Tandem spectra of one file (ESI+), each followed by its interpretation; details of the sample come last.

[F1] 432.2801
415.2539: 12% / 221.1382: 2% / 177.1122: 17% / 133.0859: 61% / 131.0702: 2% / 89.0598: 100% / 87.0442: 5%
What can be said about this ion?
Likely Nonaethylene glycol, OCCOCCOCCOCCOCCOCCOCCOCCOCCO (C18H38O10, [M+NH4]+). Class: Organooxygen compounds. Retention 2.4 min.
Possible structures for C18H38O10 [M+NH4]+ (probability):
  Nonaethylene glycol, OCCOCCOCCOCCOCCOCCOCCOCCOCCO (0.88)
  not listed (0.12)
Fragment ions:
  87.0442 C4H7O2+
  89.0598 C4H9O2+
  133.0859 C6H13O3+
  177.1122 C8H17O4+
  415.2539 C18H39O10+ (NH3 lost)

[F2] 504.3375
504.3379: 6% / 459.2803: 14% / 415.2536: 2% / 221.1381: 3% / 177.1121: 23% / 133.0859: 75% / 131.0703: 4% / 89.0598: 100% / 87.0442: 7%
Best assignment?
Tentatively CCOCCOCCOCCOCCOCCOCCOCCOCCOCCOCCO (C22H46O11, [M+NH4]+). Class: Organooxygen compounds. Retention 2.5 min.
Possible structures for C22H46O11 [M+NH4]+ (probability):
  CCOCCOCCOCCOCCOCCOCCOCCOCCOCCOCCO (0.64)
  OCCOCCOCCOCCOCCCCOCCOCCOCCOCCOCCO (0.03)
  not listed (0.33)
Fragment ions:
  87.0442 C4H7O2+
  89.0598 C4H9O2+
  133.0859 C6H13O3+
  177.1121 C8H17O4+
  459.2803 C20H43O11+ (C2H7N lost)
  504.3379 C22H50NO11+ precursor

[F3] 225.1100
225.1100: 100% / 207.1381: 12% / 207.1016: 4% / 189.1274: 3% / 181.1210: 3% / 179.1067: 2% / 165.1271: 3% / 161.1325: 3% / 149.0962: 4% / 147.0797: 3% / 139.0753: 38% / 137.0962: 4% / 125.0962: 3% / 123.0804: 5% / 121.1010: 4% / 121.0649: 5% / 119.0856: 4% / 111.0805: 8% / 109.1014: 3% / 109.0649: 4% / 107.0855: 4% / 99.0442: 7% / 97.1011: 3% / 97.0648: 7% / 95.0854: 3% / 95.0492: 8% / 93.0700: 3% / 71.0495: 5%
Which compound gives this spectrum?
Tentative composition C10H18NaO4+. The call may need more than this one scan. Retention 2.4 min.
Fragment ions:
  71.0495 C4H7O+ (C6H11NaO3 lost)
  93.0700 C7H9+ (C3H9NaO4 lost)
  95.0492 C6H7O+ (C4H11NaO3 lost)
  95.0854 C7H11+ (C3H7NaO4 lost)
  97.0648 C6H9O+ (C4H9NaO3 lost)
  97.1011 C7H13+ (C3H5NaO4 lost)
  99.0442 C5H7O2+ (C5H11NaO2 lost)
  107.0855 C8H11+ (C2H7NaO4 lost)
  109.0649 C7H9O+ (C3H9NaO3 lost)
  109.1014 C8H13+ (C2H5NaO4 lost)
  111.0805 C7H11O+ (C3H7NaO3 lost)
  119.0856 C9H11+ (CH7NaO4 lost)
  121.0649 C8H9O+ (C2H9NaO3 lost)
  121.1010 C9H13+ (CH5NaO4 lost)
  123.0804 C8H11O+ (C2H7NaO3 lost)
  125.0962 C8H13O+ (C2H5NaO3 lost)
  137.0962 C9H13O+ (CH5NaO3 lost)
  139.0753 C8H11O2+ (C2H7NaO2 lost)
  147.0797 C10H11O+ (H7NaO3 lost)
  149.0962 C10H13O+ (H5NaO3 lost)
  225.1100 C10H18NaO4+ precursor

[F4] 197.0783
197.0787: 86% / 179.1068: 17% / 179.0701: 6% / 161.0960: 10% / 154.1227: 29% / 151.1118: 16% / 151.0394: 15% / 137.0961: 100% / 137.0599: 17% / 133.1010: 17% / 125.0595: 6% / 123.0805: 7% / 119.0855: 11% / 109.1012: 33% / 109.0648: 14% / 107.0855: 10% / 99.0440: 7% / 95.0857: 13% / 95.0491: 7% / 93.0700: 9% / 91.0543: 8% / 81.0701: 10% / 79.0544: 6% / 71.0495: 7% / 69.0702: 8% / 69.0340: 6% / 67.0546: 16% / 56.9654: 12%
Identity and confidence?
Tentative composition C8H14NaO4+. Retention 2.5 min.

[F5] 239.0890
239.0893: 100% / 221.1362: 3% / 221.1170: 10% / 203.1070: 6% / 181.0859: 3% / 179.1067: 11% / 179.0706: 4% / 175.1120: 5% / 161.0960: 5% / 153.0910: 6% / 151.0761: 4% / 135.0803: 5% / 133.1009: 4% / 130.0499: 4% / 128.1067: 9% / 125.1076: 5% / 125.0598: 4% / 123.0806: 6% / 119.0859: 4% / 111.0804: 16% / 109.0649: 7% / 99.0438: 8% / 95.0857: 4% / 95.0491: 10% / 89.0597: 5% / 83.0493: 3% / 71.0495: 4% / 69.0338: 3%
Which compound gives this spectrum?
Tentative composition C10H16NaO5+. A better scan would help confirm this. Retention 2.5 min.
Fragment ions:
  69.0338 C4H5O+ (C6H11NaO4 lost)
  71.0495 C4H7O+ (C6H9NaO4 lost)
  83.0493 C5H7O+ (C5H9NaO4 lost)
  89.0597 C4H9O2+ (C6H7NaO3 lost)
  95.0491 C6H7O+ (C4H9NaO4 lost)
  95.0857 C7H11+ (C3H5NaO5 lost)
  99.0438 C5H7O2+ (C5H9NaO3 lost)
  109.0649 C7H9O+ (C3H7NaO4 lost)
  111.0804 C7H11O+ (C3H5NaO4 lost)
  119.0859 C9H11+ (CH5NaO5 lost)
  123.0806 C8H11O+ (C2H5NaO4 lost)
  125.0598 C7H9O2+ (C3H7NaO3 lost)
  135.0803 C9H11O+ (CH5NaO4 lost)
  151.0761 C9H11O2+ (CH5NaO3 lost)
  153.0910 C9H13O2+ (CH3NaO3 lost)
  179.0706 C10H11O3+ (H5NaO2 lost)
  181.0859 C10H13O3+ (H3NaO2 lost)
  239.0893 C10H16NaO5+ precursor

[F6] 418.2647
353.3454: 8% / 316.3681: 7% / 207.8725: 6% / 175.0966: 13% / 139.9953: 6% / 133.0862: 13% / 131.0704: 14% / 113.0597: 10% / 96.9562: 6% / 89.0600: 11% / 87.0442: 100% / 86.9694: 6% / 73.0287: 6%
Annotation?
Likely formula C17H36O10 ([M+NH4]+, ion C17H40NO10+). Retention 2.4 min.
Possible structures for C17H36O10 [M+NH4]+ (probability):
  COC(O)COCCOCCOCCOCCOCCOCCOCCO (0.16)
  not listed (0.84)
Fragment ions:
  73.0287 C3H5O2+
  87.0442 C4H7O2+
  89.0600 C4H9O2+
  113.0597 C6H9O2+
  131.0704 C6H11O3+
  133.0862 C6H13O3+
  175.0966 C8H15O4+

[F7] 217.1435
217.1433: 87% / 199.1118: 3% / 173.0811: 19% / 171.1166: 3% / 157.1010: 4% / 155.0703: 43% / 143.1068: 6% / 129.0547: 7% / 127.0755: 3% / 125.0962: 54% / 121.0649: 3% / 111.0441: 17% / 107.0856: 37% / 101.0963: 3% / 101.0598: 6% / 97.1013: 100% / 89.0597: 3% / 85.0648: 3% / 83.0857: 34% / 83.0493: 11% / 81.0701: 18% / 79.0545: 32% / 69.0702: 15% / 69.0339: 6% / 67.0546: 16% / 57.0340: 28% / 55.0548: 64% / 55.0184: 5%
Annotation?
Tentatively the lipid MG 8:0;O (C11H22O5, [M+H-H2O]+). Retention 2.5 min.
Fragment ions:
  55.0184 C3H3O+ (C8H18O3 lost)
  55.0548 C4H7+ (C7H14O4 lost)
  57.0340 C3H5O+ (C8H16O3 lost)
  67.0546 C5H7+ (C6H14O4 lost)
  69.0339 C4H5O+ (C7H16O3 lost)
  69.0702 C5H9+ (C6H12O4 lost)
  79.0545 C6H7+ (C5H14O4 lost)
  81.0701 C6H9+ (C5H12O4 lost)
  83.0493 C5H7O+ (C6H14O3 lost)
  83.0857 C6H11+ (C5H10O4 lost)
  97.1013 C7H13+ (C4H8O4 lost)
  101.0598 C5H9O2+ (C6H12O2 lost)
  107.0856 C8H11+ (C3H10O4 lost)
  111.0441 C6H7O2+ (C5H14O2 lost)
  125.0962 C8H13O+ (C3H8O3 lost)
  129.0547 C6H9O3+ (C5H12O lost)
  143.1068 C8H15O2+ (C3H6O2 lost)
  155.0703 C8H11O3+ (C3H10O lost)
  173.0811 C8H13O4+ (C3H8 lost)
  217.1433 C11H21O4+ precursor

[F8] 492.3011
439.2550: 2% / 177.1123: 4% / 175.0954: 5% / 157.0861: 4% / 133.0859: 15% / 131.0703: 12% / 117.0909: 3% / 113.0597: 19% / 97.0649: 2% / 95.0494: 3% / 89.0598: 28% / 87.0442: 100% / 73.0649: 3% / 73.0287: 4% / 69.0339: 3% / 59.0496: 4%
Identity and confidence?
Tentatively OCCOCCOCCOCCOCCOOCCOCCOCCOCCOCCO or a related isomer (C20H42O12, [M+NH4]+). Class: Organooxygen compounds. Retention 2.5 min.
Possible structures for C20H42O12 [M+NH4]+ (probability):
  OCCOCCOCCOCCOCCOOCCOCCOCCOCCOCCO (0.20)
  not listed (0.80)
Fragment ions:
  73.0287 C3H5O2+
  87.0442 C4H7O2+
  89.0598 C4H9O2+
  113.0597 C6H9O2+
  131.0703 C6H11O3+
  133.0859 C6H13O3+
  157.0861 C8H13O3+

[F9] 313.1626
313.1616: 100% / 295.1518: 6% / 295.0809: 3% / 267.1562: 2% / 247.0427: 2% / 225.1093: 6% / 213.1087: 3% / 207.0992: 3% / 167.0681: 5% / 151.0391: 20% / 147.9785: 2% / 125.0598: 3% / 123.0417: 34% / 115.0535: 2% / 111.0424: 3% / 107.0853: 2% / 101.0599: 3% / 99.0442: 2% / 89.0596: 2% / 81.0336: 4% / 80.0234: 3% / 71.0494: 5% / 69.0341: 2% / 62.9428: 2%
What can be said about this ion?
Likely formula C14H26O6 ([M+Na]+, ion C14H26NaO6+). A better scan would help confirm this. Retention 2.3 min.
Fragment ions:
  69.0341 C4H5O+
  71.0494 C4H7O+
  81.0336 C5H5O+
  89.0596 C4H9O2+
  99.0442 C5H7O2+
  101.0599 C5H9O2+
  107.0853 C8H11+
  111.0424 C4H8NaO2+
  115.0535 C9H7+ (C5H19NaO6 lost)
  123.0417 C5H8NaO2+ (C9H18O4 lost)
  125.0598 C7H9O2+ (C7H17NaO4 lost)
  151.0391 C8H7O3+ (C6H19NaO3 lost)
  167.0681 C7H12NaO3+ (C7H14O3 lost)
  207.0992 C10H16NaO3+ (C4H10O3 lost)
  213.1087 C9H18NaO4+ (C5H8O2 lost)
  225.1093 C10H18NaO4+ (C4H8O2 lost)
  267.1562 C13H24NaO4+ (CH2O2 lost)
  295.1518 C14H24NaO5+ (H2O lost)
  313.1616 C14H26NaO6+ precursor

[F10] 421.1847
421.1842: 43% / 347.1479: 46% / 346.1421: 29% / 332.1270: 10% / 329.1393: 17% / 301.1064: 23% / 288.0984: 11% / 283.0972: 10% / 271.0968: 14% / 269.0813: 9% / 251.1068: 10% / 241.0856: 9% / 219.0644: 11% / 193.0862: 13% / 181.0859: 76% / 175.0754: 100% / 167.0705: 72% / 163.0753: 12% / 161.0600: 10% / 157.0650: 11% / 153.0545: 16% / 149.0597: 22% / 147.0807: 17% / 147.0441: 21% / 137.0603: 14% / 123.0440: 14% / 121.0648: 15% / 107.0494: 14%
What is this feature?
Likely formula C22H28O8 ([M+H]+, ion C22H29O8+). Retention 2.5 min.
Fragment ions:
  107.0494 C7H7O+
  121.0648 C8H9O+
  123.0440 C7H7O2+
  137.0603 C8H9O2+
  147.0441 C9H7O2+
  147.0807 C10H11O+
  149.0597 C9H9O2+
  153.0545 C8H9O3+
  157.0650 C11H9O+
  161.0600 C10H9O2+
  163.0753 C10H11O2+
  167.0705 C9H11O3+
  175.0754 C11H11O2+
  181.0859 C10H13O3+
  193.0862 C11H13O3+
  219.0644 C12H11O4+
  241.0856 C15H13O3+ (C7H16O5 lost)
  271.0968 C16H15O4+ (C6H14O4 lost)
  288.0984 C16H16O5+•
  301.1064 C17H17O5+ (C5H12O3 lost)
  329.1393 C19H21O5+ (C3H8O3 lost)
  346.1421 C19H22O6+•
  347.1479 C19H23O6+ (C3H6O2 lost)
  421.1842 C22H29O8+ precursor

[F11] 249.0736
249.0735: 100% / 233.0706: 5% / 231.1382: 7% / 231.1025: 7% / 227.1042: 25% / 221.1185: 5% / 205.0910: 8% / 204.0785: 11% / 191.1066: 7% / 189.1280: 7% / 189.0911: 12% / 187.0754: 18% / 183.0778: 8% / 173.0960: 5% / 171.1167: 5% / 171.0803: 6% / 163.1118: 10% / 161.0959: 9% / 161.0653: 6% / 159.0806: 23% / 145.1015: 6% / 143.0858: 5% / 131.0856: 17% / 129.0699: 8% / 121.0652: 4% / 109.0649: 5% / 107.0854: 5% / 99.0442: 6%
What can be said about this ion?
By mass alone: 121.0652 C8H9O+, 109.0649 C7H9O+, 107.0854 C8H11+, 99.0442 C5H7O2+. No formula scored well. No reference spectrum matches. Retention 2.5 min.

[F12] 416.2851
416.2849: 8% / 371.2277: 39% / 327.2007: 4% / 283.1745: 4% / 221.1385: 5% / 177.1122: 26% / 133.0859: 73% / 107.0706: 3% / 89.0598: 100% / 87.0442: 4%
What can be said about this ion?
Likely formula C18H38O9 ([M+NH4]+, ion C18H42NO9+). Class: Organooxygen compounds. Retention 2.3 min.
Possible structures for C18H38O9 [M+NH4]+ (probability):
  3,6,9,12,15,18,21,24-octaoxahexacosan-1-ol, CCOCCOCCOCCOCCOCCOCCOCCOCCO (0.41)
  not listed (0.59)
Fragment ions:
  89.0598 C4H9O2+
  133.0859 C6H13O3+
  177.1122 C8H17O4+
  221.1385 C10H21O5+ (C8H21NO4 lost)
  283.1745 C12H27O7+ (C6H15NO2 lost)
  371.2277 C16H35O9+ (C2H7N lost)
  416.2849 C18H42NO9+ precursor

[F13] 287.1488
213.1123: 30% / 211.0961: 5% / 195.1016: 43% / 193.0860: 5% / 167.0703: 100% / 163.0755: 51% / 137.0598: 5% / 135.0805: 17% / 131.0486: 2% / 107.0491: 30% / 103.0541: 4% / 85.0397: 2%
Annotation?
Tentatively COc1cc(CCCO)cc(OC)c1OC(CO)CO (C14H22O6, [M+H]+). Retention 2.3 min.
Possible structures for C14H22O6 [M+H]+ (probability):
  COc1cc(CCCO)cc(OC)c1OC(CO)CO (0.68)
  not listed (0.32)
Fragment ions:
  103.0541 C8H7+ (C6H16O6 lost)
  107.0491 C7H7O+ (C7H16O5 lost)
  135.0805 C9H11O+ (C5H12O5 lost)
  137.0598 C8H9O2+ (C6H14O4 lost)
  167.0703 C9H11O3+ (C5H12O3 lost)
  193.0860 C11H13O3+ (C3H10O3 lost)
  195.1016 C11H15O3+ (C3H8O3 lost)
  211.0961 C11H15O4+ (C3H8O2 lost)
  213.1123 C11H17O4+ (C3H6O2 lost)

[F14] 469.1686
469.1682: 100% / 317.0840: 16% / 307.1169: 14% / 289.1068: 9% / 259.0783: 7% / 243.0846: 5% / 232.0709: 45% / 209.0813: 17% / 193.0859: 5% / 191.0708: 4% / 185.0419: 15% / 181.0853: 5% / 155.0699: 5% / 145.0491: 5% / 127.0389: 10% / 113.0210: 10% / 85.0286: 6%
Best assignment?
Tentatively COc1cc(C=CCO)cc(OC)c1OC(CO)COC1OC(CO)C(O)C(O)C1O or a related isomer (C20H30O11, [M+Na]+). Retention 2.3 min.
Possible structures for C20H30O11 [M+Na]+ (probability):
  COc1cc(C=CCO)cc(OC)c1OC(CO)COC1OC(CO)C(O)C(O)C1O (0.58)
  not listed (0.42)
Fragment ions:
  85.0286 C4H5O2+
  113.0210 C3H6NaO3+
  127.0389 C6H7O3+
  145.0491 C6H9O4+
  155.0699 C8H11O3+
  181.0853 C10H13O3+
  185.0419 C6H10NaO5+
  191.0708 C11H11O3+
  193.0859 C11H13O3+
  209.0813 C11H13O4+
  232.0709 C11H13NaO4+•
  243.0846 C9H16NaO6+
  259.0783 C9H16NaO7+
  307.1169 C16H19O6+ (C4H11NaO5 lost)
  317.0840 C11H18NaO9+ (C9H12O2 lost)
  469.1682 C20H30NaO11+ precursor

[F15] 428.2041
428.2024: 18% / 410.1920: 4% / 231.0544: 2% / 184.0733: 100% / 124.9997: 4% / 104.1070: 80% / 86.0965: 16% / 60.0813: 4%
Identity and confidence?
Probably LPC 9:1;O2, C17H34NO9P, as [M+H]+. Retention 2.5 min.
Fragment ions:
  86.0965 C5H12N+
  104.1070 C5H14NO+
  124.9997 C2H6O4P+
  184.0733 C5H15NO4P+
  428.2024 C17H35NO9P+ precursor

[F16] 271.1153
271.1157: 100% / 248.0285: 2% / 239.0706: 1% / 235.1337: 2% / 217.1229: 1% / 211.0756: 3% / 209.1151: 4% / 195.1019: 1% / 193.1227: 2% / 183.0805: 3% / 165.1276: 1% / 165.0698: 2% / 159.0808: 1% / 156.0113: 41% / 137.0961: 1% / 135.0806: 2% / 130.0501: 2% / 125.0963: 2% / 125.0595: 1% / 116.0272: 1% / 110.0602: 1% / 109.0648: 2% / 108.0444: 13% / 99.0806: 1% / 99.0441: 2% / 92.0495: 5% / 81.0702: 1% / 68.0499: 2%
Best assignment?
By mass alone: 108.0444 C6H6NO+, 92.0495 C6H6N+. No formula scored well. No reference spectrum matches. Retention 2.5 min.

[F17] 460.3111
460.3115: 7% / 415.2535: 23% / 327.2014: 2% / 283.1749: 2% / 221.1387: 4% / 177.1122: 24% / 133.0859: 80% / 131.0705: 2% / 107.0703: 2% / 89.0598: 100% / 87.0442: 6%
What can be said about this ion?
Tentatively PEG-10EO, CCOCCOCCOCCOCCOCCOCCOCCOCCOCCO (C20H42O10, [M+NH4]+). Retention 2.4 min.
Possible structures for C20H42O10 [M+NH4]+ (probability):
  PEG-10EO, CCOCCOCCOCCOCCOCCOCCOCCOCCOCCO (0.55)
  not listed (0.45)
Fragment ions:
  87.0442 C4H7O2+
  89.0598 C4H9O2+
  133.0859 C6H13O3+
  177.1122 C8H17O4+
  415.2535 C18H39O10+ (C2H7N lost)
  460.3115 C20H46NO10+ precursor

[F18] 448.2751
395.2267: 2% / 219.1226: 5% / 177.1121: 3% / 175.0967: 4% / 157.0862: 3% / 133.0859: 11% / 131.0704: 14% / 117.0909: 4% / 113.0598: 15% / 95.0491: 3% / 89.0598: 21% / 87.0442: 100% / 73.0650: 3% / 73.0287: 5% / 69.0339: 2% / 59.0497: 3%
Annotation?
Tentative composition C18H42NO11+. Retention 2.4 min.
Fragment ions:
  73.0287 C3H5O2+
  87.0442 C4H7O2+
  89.0598 C4H9O2+
  113.0598 C6H9O2+
  117.0909 C6H13O2+
  131.0704 C6H11O3+
  133.0859 C6H13O3+
  175.0967 C8H15O4+
  219.1226 C10H19O5+

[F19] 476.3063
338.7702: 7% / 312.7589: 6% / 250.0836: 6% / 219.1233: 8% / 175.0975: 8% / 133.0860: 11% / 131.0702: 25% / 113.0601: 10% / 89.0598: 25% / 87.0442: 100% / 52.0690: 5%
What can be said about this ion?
Likely decaethylene glycol, OCCOCCOCCOCCOCCOCCOCCOCCOCCOCCO (C20H42O11, [M+NH4]+). Retention 2.4 min.
Possible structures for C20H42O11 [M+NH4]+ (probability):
  decaethylene glycol, OCCOCCOCCOCCOCCOCCOCCOCCOCCOCCO (0.71)
  COC(COCCOCCOCCOCCOCCOCCOCCOCCO)OC (0.03)
  not listed (0.26)
Fragment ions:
  87.0442 C4H7O2+
  89.0598 C4H9O2+
  113.0601 C6H9O2+
  131.0702 C6H11O3+
  133.0860 C6H13O3+
  219.1233 C10H19O5+

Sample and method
Sample origin: Homo sapiens
MS platform: Q Exactive
Preparation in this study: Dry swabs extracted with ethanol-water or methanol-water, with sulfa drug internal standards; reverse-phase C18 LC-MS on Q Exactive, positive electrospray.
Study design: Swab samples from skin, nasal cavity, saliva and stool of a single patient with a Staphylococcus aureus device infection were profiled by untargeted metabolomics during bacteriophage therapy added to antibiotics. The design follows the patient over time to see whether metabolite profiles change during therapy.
Material: skin swab
Method: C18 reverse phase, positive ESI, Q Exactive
Time: day 9
Treatment: bacteriophage therapy with antibiotics
Clinical group: Staphylococcus aureus device infection
Extract: ethanol-water (1:1)
Title: Bacteriophage
